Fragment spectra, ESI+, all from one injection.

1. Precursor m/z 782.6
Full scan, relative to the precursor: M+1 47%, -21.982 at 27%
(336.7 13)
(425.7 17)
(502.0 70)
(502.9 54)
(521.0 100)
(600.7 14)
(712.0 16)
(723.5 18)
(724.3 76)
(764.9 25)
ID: Ion formula probably C44H81NO8P+. The call may need more than this one scan. Retention 4571 s. Energy setting: 35.

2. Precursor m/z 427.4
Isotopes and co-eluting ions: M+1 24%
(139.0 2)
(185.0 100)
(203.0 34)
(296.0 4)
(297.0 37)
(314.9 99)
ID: Ion formula probably C26H51O4+. The call may need more than this one scan. Retention 4874 s. Energy setting: 35.

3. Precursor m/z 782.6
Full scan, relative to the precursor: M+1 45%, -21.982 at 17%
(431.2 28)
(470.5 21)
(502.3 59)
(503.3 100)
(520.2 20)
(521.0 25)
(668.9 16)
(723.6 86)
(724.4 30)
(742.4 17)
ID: Ion formula probably C44H81NO8P+. The call may need more than this one scan. Retention 4529 s. Energy setting: 35.

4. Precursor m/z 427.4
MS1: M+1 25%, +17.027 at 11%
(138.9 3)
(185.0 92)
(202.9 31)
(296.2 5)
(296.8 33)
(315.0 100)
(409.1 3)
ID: Ion formula probably C26H51O4+. The call may need more than this one scan. Retention 4872 s. Energy setting: 35.

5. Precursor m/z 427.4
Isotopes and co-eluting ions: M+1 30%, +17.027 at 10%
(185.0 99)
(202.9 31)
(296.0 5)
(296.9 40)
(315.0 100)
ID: Ion formula probably C26H51O4+. The call may need more than this one scan. Retention 4876 s. Energy setting: 35.

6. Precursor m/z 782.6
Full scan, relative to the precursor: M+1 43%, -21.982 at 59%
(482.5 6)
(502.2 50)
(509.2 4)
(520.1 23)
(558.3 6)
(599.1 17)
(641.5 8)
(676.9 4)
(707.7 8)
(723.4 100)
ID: Ion formula probably C44H81NO8P+. The call may need more than this one scan. Retention 4594 s. Energy setting: 35.

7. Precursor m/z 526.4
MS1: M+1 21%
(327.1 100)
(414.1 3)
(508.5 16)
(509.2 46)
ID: Ion formula probably C27H60NO8+. The call may need more than this one scan. Retention 4789 s. Energy setting: 35.

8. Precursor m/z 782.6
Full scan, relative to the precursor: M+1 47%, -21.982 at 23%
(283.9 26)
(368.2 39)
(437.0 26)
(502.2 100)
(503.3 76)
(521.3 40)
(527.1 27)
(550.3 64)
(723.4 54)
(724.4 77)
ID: Ion formula probably C44H81NO8P+. The call may need more than this one scan. Retention 4563 s. Energy setting: 35.

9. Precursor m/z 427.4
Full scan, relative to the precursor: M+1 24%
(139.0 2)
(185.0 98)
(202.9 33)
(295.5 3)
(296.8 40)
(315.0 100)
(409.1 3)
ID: Ion formula probably C26H51O4+. The call may need more than this one scan. Retention 4886 s. Energy setting: 35.

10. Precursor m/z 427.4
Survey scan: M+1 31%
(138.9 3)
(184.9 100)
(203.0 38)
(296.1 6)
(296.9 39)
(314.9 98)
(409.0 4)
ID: Ion formula probably C26H51O4+. The call may need more than this one scan. Retention 4890 s. Energy setting: 35.

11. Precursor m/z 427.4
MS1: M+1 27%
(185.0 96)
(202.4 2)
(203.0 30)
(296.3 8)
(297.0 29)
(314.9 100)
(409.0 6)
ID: Ion formula probably C26H51O4+. The call may need more than this one scan. Retention 4892 s. Energy setting: 35.

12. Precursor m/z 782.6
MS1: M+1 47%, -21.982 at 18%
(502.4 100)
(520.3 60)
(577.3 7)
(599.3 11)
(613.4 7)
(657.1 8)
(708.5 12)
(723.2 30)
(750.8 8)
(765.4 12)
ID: Ion formula probably C42H82NNaO8P+. The call may need more than this one scan. Confidence 0.67. Retention 4554 s. Energy setting: 35.

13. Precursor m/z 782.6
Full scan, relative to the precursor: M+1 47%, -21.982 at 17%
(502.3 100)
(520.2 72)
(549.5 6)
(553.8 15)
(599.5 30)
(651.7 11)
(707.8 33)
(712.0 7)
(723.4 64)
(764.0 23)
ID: Ion formula probably C42H82NNaO8P+. The call may need more than this one scan. Retention 4552 s. Energy setting: 35.

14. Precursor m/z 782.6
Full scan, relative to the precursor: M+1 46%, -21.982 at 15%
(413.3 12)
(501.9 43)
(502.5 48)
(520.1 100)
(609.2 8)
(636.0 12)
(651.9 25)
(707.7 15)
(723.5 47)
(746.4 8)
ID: Ion formula probably C44H81NO8P+. The call may need more than this one scan. Retention 4530 s. Energy setting: 35.

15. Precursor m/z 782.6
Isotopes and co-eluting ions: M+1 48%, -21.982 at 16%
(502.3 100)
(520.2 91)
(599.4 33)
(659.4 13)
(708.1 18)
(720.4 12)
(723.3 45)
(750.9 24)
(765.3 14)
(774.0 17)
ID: Ion formula probably C44H81NO8P+. The call may need more than this one scan. Retention 4547 s. Energy setting: 35.

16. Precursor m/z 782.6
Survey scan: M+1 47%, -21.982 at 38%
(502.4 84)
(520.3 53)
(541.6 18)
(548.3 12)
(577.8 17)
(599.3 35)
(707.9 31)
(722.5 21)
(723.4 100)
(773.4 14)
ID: Ion formula probably C42H82NNaO8P+. The call may need more than this one scan. Retention 4582 s. Energy setting: 35.

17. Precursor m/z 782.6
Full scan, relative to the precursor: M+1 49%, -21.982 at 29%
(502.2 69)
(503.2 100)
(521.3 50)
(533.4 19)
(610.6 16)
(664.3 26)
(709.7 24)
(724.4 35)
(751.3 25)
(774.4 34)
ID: Ion formula probably C44H81NO8P+. The call may need more than this one scan. Retention 4573 s. Energy setting: 35.

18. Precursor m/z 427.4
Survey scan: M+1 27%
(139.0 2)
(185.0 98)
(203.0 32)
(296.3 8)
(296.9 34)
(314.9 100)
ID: Ion formula probably C26H51O4+. The call may need more than this one scan. Retention 4882 s. Energy setting: 35.

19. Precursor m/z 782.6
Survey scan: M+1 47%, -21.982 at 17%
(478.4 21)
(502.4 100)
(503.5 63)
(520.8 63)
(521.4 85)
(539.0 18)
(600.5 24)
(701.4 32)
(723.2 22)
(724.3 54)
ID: Ion formula probably C44H81NO8P+. The call may need more than this one scan. Retention 4553 s. Energy setting: 35.

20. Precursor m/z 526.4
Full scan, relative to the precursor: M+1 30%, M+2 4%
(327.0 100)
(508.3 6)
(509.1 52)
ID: Ion formula probably C27H60NO8+. The call may need more than this one scan. Retention 4826 s. Energy setting: 35.

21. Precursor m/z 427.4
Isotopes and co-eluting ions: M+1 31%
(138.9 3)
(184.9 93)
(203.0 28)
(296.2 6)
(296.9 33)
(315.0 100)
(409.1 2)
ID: Ion formula probably C26H51O4+. The call may need more than this one scan. Retention 4888 s. Energy setting: 35.

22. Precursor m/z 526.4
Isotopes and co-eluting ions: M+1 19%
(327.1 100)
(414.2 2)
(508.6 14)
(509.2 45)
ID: Ion formula probably C27H60NO8+. The call may need more than this one scan. Retention 4829 s. Energy setting: 35.

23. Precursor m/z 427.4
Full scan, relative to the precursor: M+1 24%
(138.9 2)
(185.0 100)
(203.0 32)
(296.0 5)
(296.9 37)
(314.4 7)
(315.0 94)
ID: Ion formula probably C26H51O4+. The call may need more than this one scan. Retention 4880 s. Energy setting: 35.

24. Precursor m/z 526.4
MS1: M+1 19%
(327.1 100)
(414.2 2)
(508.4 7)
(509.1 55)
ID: Ion formula probably C27H60NO8+. The call may need more than this one scan. Retention 4812 s. Energy setting: 35.

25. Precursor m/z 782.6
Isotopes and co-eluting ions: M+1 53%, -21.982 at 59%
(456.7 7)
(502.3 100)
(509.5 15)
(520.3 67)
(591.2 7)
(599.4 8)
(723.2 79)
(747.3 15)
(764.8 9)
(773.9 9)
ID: Ion formula probably C44H81NO8P+. The call may need more than this one scan. Retention 4592 s. Energy setting: 35.

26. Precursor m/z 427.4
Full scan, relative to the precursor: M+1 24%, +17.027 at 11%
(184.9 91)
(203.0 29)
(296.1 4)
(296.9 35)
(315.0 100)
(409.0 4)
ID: Ion formula probably C26H51O4+. The call may need more than this one scan. Retention 4870 s. Energy setting: 35.

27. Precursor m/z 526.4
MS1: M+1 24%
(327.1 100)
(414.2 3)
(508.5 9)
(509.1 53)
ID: Ion formula probably C27H60NO8+. The call may need more than this one scan. Retention 4765 s. Energy setting: 35.

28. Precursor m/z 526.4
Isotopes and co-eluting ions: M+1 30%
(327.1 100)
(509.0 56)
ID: Ion formula probably C27H60NO8+. The call may need more than this one scan. Retention 4831 s. Energy setting: 35.

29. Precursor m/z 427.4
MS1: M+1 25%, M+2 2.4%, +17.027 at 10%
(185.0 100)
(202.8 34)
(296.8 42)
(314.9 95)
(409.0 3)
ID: Ion formula probably C26H51O4+. The call may need more than this one scan. Retention 4884 s. Energy setting: 35.

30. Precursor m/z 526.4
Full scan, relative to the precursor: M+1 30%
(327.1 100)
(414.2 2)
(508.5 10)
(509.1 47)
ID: Ion formula probably C27H60NO8+. The call may need more than this one scan. Retention 4806 s. Energy setting: 35.

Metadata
Source given for the study: Solanum lycopersicum
Acquired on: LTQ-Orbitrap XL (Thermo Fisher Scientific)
Sample metadata: dev stage: stage 1 fruit; tissue: fruit; organism: Solanum lycopersicum
Dataset: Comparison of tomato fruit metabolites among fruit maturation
